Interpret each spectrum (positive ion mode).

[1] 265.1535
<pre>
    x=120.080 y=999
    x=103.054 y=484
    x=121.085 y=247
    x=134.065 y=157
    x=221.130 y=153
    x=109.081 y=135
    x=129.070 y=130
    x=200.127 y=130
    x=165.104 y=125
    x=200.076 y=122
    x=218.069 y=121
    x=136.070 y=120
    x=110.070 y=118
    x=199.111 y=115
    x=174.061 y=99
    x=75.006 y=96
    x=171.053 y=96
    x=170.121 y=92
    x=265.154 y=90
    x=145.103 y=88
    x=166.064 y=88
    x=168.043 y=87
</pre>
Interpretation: Likely formula C14H20N2O3 ([M+H]+, ion C14H21N2O3+). This scan alone may not settle the call. Confidence 0.89. RT 1.7 min.
Candidates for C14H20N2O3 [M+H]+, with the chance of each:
- Phenylalanylvaline, CC(C)C(NC(=O)C(N)Cc1ccccc1)C(=O)O 12%
- none of these 88%

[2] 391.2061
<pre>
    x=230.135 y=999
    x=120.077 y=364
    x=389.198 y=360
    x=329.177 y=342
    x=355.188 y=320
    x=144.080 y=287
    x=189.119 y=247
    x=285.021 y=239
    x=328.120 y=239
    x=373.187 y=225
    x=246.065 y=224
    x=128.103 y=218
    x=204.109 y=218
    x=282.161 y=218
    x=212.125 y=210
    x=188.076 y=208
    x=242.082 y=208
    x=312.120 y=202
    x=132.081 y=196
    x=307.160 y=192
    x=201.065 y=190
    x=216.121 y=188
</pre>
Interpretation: Ion formula probably C17H31N2O8+. This scan alone may not settle the call. RT 1.7 min.

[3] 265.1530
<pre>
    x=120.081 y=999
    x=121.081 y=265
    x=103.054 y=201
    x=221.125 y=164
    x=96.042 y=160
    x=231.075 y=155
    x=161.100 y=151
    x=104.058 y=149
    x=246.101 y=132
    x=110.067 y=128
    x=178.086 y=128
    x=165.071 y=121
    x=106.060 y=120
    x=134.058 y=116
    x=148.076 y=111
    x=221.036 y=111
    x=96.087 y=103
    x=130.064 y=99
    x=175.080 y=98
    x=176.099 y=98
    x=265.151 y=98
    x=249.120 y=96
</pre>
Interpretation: Fragments with one fitting formula: 103.054 C8H7+. Candidate ion formulas, none certain: C9H21N4O5+ 0.18. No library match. RT 1.6 min.

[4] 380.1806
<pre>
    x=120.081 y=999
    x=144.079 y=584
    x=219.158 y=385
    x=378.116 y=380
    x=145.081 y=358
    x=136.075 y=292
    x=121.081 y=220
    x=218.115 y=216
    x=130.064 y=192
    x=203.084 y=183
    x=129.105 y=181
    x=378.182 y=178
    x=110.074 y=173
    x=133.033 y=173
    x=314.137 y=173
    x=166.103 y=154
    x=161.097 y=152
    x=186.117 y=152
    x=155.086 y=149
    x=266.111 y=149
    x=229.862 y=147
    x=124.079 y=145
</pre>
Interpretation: Ion formula probably C16H27N3NaO6+. This ion alone may not settle the call. Confidence 0.53. RT 1.6 min.

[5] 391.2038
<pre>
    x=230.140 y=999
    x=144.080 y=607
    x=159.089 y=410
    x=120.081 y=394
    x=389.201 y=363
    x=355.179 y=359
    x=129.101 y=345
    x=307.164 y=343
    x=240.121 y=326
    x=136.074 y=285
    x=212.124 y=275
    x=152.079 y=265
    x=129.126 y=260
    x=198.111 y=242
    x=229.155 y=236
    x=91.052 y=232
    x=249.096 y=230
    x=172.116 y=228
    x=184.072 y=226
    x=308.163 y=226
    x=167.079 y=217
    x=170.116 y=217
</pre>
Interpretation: Losses from the precursor: 2 H2O to 355.179. Fragments with one fitting formula: 120.081 C8H10N+. Often a marker: 120.081 (phenylalanine immonium); isomers are possible. Formula: undetermined. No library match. RT 1.5 min.

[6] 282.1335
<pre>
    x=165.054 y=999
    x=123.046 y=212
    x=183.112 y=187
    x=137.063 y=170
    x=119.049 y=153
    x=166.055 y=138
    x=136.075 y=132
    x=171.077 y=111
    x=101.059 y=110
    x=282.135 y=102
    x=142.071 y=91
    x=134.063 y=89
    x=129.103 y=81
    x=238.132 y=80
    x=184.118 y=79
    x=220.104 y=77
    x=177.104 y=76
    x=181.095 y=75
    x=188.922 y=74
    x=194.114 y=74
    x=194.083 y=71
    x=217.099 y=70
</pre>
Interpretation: Losses from the precursor: C6H10O4 to 136.075. Ion formula probably C14H20NO5+. Confidence 0.71. RT 1.5 min.

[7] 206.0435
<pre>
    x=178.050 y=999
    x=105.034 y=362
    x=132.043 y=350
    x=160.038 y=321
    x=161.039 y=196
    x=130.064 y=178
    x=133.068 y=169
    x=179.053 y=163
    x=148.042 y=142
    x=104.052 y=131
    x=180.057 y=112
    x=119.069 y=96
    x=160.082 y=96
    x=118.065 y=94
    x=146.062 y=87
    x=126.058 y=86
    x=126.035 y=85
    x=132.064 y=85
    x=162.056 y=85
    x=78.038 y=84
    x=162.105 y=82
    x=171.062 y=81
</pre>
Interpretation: Losses from the precursor: CH2O2 to 160.038, C2H2O3 to 132.043. Formula: undetermined. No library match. RT 1.6 min.

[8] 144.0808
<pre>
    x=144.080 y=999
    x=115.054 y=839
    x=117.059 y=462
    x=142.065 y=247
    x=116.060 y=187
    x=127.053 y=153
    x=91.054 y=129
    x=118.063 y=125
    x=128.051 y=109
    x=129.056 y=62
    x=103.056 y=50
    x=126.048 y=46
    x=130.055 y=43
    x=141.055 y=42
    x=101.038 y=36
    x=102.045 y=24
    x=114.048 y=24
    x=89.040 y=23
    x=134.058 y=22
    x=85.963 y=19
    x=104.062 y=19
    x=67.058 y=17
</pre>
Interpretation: Losses from the precursor: NH3 to 127.053. Fragments with one fitting formula: 91.054 C7H7+. Often a marker: 91.054 (benzyl or tropylium); isomers are possible. Candidate ion formulas, none certain: C10H10N+ 0.90. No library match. RT 1.5 min.

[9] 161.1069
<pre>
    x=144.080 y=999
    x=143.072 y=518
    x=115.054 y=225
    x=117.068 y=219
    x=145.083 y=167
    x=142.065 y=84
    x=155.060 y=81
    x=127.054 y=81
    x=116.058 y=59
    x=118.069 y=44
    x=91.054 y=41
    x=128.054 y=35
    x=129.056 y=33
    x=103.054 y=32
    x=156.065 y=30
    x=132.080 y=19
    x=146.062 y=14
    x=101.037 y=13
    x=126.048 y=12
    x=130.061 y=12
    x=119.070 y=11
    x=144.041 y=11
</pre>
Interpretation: Losses from the precursor: NH3 to 144.080. [M+H]+ of C10H12N2, probably Tryptamine, NCCc1c[nH]c2ccccc12. This scan alone may not settle the call. Confidence 0.72. RT 1.5 min.
Candidates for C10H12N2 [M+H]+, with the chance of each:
- Tryptamine, NCCc1c[nH]c2ccccc12 72%
- none of these 28%

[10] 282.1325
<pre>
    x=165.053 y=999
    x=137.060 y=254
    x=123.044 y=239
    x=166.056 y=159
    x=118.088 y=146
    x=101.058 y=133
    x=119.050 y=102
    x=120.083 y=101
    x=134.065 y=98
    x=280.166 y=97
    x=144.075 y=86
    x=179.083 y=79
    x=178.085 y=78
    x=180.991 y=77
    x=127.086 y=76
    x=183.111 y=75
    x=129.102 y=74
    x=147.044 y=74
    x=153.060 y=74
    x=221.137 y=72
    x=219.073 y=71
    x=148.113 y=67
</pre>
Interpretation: Ion formula probably C14H20NO5+. This scan alone may not settle the call. RT 1.6 min.

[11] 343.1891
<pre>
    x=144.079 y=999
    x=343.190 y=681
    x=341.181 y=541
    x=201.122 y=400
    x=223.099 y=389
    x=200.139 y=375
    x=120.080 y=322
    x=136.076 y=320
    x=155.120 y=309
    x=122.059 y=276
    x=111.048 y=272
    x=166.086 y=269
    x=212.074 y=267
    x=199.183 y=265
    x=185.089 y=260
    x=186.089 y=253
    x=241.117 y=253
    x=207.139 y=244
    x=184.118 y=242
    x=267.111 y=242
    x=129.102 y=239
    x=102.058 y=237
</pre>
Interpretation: Fragments with one fitting formula: 155.120 C8H15N2O+. Formula: undetermined. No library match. RT 1.5 min.

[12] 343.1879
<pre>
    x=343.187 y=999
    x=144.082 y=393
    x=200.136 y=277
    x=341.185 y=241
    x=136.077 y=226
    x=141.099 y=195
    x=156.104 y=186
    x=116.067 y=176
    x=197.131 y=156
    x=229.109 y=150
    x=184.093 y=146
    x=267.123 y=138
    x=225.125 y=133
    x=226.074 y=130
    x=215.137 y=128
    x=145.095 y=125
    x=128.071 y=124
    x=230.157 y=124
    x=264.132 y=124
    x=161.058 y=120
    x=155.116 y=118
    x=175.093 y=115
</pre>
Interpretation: Fragments with one fitting formula: 156.104 C8H14NO2+, 144.082 C10H10N+. Formula: undetermined. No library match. RT 1.5 min.

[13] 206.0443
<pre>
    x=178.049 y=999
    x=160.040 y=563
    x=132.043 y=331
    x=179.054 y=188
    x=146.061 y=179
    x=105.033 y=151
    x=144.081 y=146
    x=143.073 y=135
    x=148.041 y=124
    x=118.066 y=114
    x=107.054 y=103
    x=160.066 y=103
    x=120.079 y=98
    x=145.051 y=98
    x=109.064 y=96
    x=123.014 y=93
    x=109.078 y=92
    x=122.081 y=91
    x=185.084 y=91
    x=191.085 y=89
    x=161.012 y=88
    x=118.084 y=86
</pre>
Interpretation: Losses from the precursor: CO to 178.049, C2H2O3 to 132.043. Ion formula probably C10H8NO4+. Confidence 0.84. RT 1.5 min.
Candidates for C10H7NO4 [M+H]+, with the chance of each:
- xanthurenic acid, O=C(O)c1cc(O)c2cccc(O)c2n1 17%
- 6-hydroxykynurenic acid, O=C(O)c1cc(=O)c2cc(O)ccc2[nH]1 6%
- none of these 77%

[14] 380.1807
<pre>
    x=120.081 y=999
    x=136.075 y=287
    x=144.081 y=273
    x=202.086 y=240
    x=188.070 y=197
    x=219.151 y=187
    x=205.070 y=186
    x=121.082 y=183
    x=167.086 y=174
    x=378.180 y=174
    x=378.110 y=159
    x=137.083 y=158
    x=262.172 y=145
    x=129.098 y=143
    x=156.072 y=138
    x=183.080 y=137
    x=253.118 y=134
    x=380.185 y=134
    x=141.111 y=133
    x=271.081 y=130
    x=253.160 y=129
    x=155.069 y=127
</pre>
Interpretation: Ion formula probably C16H27N3NaO6+. This ion alone may not settle the call. Confidence 0.71. RT 1.6 min.

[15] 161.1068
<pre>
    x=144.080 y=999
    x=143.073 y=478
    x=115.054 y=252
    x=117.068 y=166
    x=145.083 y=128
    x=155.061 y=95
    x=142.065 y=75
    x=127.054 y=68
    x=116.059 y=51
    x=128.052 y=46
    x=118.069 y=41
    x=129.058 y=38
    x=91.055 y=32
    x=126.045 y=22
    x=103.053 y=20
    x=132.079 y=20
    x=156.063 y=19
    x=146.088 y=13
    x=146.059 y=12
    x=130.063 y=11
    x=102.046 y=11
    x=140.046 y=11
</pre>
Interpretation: Losses from the precursor: NH3 to 144.080. [M+H]+ of C10H12N2; best candidate, uncertain: Tryptamine, NCCc1c[nH]c2ccccc12. This scan alone may not settle the call. Confidence 0.68. RT 1.4 min.
Candidates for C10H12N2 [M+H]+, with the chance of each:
- Tryptamine, NCCc1c[nH]c2ccccc12 68%
- none of these 32%

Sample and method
Organisms in the study include: Homo sapiens, Rattus norvegicus
Acquired on: maXis
Preparation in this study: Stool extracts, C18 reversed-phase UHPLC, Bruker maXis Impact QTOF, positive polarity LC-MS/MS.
Material: stool
Method: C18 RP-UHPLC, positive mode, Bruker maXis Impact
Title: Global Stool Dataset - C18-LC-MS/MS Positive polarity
